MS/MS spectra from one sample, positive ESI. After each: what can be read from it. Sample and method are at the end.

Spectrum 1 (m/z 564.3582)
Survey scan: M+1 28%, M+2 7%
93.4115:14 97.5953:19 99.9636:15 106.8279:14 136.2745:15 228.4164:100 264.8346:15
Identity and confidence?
Best ion formula, uncertain: C24H54NO13+. A better scan would help confirm this. Some main peaks are unassigned, so the spectrum may be mixed. Observed at 1.0 min. CE 50.

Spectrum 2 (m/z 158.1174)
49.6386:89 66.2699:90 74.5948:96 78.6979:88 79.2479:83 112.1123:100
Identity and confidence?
Composition C8H16NO2+; not identified further. A better scan would help confirm this. Some main peaks are unassigned, so the spectrum may be mixed. The spectrum may be mixed. Observed at 1.0 min. CE 50.

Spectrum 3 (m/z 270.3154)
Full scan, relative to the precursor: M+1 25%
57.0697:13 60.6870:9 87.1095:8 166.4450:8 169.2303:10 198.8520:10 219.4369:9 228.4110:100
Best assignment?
Composition C18H40N+; not identified further. A better scan would help confirm this. Some main peaks are unassigned, so the spectrum may be mixed. Observed at 1.0 min. CE 50.

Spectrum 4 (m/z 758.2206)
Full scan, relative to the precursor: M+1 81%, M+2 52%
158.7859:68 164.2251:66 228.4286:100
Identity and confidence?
Likely siloxane background ion. A better scan would help confirm this. Observed at 1.0 min. CE 50.

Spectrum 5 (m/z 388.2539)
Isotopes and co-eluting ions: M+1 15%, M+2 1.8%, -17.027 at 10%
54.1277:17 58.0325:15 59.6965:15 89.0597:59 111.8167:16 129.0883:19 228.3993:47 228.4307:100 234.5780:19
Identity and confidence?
Best ion formula, uncertain: C16H38NO9+. Some main peaks are unassigned, so the spectrum may be mixed. Observed at 1.0 min. CE 50.

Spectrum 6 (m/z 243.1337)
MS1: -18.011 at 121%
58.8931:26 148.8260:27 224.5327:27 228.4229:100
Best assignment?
Composition C11H19N2O4+; not identified further. A better scan would help confirm this. Some main peaks are unassigned, so the spectrum may be mixed. Observed at 1.0 min. CE 50.

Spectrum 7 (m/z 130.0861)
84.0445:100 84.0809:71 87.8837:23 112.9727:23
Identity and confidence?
Ion C6H12NO2+, likely [M+H]+ of C6H11NO2; structure open. The spectrum may be mixed. Observed at 1.0 min. CE 50.
Ranked candidates for C6H11NO2 [M+H]+: 0.26 cycloleucine, NC1(C(=O)O)CCCC1; 0.74 other
Fragment ions: m/z 84.0809 C5H10N+; m/z 84.0445 C4H6NO+

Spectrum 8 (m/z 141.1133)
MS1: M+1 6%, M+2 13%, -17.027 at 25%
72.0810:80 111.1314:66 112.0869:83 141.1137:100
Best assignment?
Ion C6H13N4+, likely [M+H]+ of C6H12N4; structure open. Observed at 1.1 min. CE 50.
Ranked candidates for C6H12N4 [M+H]+: 0.26 Methenamine, C1N2CN3CN1CN(C2)C3; 0.05 1,3,4,6-tetramethyl-1,2,4,5-tetrazine, CC1=NN(C)C(C)=NN1C; 0.69 other
Fragment ions: m/z 141.1137 C6H13N4+ (precursor); m/z 112.0869 C5H10N3+; m/z 72.0810 C4H10N+

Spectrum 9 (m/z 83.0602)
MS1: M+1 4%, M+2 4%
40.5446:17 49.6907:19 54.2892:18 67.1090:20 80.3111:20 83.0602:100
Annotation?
Composition C4H7N2+; not identified further. Possibly formed in the source. Observed at 1.1 min. CE 50.

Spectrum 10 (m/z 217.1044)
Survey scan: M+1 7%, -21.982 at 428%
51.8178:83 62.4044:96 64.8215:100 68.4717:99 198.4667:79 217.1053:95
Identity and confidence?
Composition C8H18NaO5+; not identified further. Another ion of the same compound would help confirm this. Some main peaks are unassigned, so the spectrum may be mixed. Observed at 1.1 min. CE 50.

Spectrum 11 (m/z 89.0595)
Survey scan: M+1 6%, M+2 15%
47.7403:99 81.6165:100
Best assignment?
Composition C4H9O2+; not identified further. Possibly formed in the source. Some main peaks are unassigned, so the spectrum may be mixed. Observed at 1.1 min. CE 50.

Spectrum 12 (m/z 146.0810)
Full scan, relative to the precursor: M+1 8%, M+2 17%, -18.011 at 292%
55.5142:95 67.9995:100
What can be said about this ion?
Best ion formula, uncertain: C6H12NO3+. A better scan would help confirm this. Some main peaks are unassigned, so the spectrum may be mixed. Observed at 1.1 min. CE 50.

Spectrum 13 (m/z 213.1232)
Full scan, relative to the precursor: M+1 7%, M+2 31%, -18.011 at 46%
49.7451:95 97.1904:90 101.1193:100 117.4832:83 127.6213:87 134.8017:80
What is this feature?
Composition C10H17N2O3+; not identified further. A better scan would help confirm this. Some main peaks are unassigned, so the spectrum may be mixed. Observed at 1.1 min. CE 50.

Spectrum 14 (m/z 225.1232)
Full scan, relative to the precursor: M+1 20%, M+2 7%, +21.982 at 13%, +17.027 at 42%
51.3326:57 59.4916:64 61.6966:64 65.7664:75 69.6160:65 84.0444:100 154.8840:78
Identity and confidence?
Composition C11H17N2O3+; not identified further. A better scan would help confirm this. Some main peaks are unassigned, so the spectrum may be mixed. Observed at 1.1 min. CE 50.

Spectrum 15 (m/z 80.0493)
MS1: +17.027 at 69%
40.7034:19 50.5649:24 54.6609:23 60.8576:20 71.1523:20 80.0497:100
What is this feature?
Composition C5H6N+; not identified further. Another ion of the same compound would help confirm this. Observed at 1.1 min. CE 50.

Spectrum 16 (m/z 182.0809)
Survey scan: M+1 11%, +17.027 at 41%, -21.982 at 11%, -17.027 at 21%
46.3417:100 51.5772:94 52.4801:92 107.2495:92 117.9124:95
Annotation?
Composition C9H12NO3+; not identified further. A better scan would help confirm this. Some main peaks are unassigned, so the spectrum may be mixed. Observed at 1.1 min. CE 50.

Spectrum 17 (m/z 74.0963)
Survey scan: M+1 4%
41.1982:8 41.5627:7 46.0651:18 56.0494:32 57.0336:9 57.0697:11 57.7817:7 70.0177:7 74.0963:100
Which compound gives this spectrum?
Composition C4H12N+; not identified further. Observed at 1.1 min. CE 50.

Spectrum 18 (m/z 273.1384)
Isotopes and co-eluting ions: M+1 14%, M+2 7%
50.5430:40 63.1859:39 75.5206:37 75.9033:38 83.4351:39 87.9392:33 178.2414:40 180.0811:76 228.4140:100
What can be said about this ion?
Composition C19H17N2+; not identified further. A better scan would help confirm this. Some main peaks are unassigned, so the spectrum may be mixed. Observed at 1.1 min. CE 50.

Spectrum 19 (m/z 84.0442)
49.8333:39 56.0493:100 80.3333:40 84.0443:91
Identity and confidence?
Ion C4H6NO+, likely [M+H]+ of C4H5NO; structure open. A better scan would help confirm this. The spectrum may be mixed. Observed at 1.1 min. CE 50.
Fragment ions: m/z 84.0443 C4H6NO+ (precursor); m/z 56.0493 C3H6N+

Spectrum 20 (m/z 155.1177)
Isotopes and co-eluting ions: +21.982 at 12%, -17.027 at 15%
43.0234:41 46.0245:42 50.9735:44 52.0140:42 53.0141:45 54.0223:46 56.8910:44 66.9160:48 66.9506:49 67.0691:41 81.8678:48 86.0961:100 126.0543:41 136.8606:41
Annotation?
Best ion formula, uncertain: C8H15N2O+. Some main peaks are unassigned, so the spectrum may be mixed. Observed at 1.1 min. CE 50.

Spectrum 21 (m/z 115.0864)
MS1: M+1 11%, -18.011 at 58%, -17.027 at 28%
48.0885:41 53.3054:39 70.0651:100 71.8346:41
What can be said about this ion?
Composition C5H11N2O+; not identified further. A better scan would help confirm this. Some main peaks are unassigned, so the spectrum may be mixed. Observed at 1.1 min. CE 50.

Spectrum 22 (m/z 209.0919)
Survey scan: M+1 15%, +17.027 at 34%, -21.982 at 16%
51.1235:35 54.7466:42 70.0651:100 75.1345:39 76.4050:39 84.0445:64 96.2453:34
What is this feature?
Composition C10H13N2O3+; not identified further. A better scan would help confirm this. Some main peaks are unassigned, so the spectrum may be mixed. Observed at 1.1 min. CE 50.

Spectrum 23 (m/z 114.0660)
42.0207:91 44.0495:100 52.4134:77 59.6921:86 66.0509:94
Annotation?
Composition C4H8N3O+; not identified further. Some main peaks are unassigned, so the spectrum may be mixed. The spectrum may be mixed. Observed at 1.1 min. CE 50.

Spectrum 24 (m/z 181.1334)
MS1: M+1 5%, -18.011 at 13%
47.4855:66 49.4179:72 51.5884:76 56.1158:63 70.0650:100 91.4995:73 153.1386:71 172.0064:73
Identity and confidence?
Ion C10H17N2O+, likely [M+H]+ of C10H16N2O; structure open. Some main peaks are unassigned, so the spectrum may be mixed. Observed at 1.2 min. CE 50.

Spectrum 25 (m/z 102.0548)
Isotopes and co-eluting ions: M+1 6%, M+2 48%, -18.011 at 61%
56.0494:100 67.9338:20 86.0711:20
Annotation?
Ion C4H8NO2+, likely [M+H]+ of C4H7NO2; structure open. Likely class: Carboxylic acids and derivatives. Observed at 1.2 min. CE 50.
Fragment ions: m/z 56.0494 C3H6N+

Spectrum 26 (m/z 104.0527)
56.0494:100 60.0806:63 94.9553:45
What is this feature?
Ion C4H10NS+, likely [M+H]+ of C4H9NS; structure open. The spectrum may be mixed. Observed at 1.2 min. CE 50.
Fragment ions: m/z 60.0806 C3H10N+; m/z 56.0494 C3H6N+

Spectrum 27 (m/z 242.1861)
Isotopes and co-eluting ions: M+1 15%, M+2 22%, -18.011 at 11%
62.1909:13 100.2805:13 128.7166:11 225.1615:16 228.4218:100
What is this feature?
Composition C12H24N3O2+; not identified further. A better scan would help confirm this. Some main peaks are unassigned, so the spectrum may be mixed. Observed at 1.2 min. CE 50.

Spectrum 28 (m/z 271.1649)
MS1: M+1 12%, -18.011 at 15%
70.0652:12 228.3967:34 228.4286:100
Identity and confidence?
Composition C13H23N2O4+; not identified further. A better scan would help confirm this. Some main peaks are unassigned, so the spectrum may be mixed. Observed at 1.2 min. CE 50.

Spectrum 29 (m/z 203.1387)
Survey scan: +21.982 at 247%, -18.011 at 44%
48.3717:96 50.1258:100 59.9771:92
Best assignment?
Composition C9H19N2O3+; not identified further. A better scan would help confirm this. Some main peaks are unassigned, so the spectrum may be mixed. Observed at 1.2 min. CE 50.

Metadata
Instrument: Thermo Orbitrap Exploris 240
Run type: blank
This injection: material: Bacterial cells
Study: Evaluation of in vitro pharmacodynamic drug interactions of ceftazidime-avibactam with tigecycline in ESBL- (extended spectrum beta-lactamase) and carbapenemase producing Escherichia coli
